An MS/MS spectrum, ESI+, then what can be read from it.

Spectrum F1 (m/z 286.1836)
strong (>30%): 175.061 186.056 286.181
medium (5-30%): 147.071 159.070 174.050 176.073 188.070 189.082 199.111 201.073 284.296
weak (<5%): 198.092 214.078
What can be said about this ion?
Best ion formula, uncertain: C18H24NO2+. This scan alone may not settle the call. RT 400 s.
Assigned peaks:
186.056 C11H8NO2+
188.070 C11H10NO2+
198.092 C13H12NO+
199.111 C14H15O+
286.181 precursor

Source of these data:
Sample origin: Pseudomonas aeruginosa
MS platform: microTOF LC
Strain: PA14
Genotype: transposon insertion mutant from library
Extract: ethyl acetate/methanol
Dataset: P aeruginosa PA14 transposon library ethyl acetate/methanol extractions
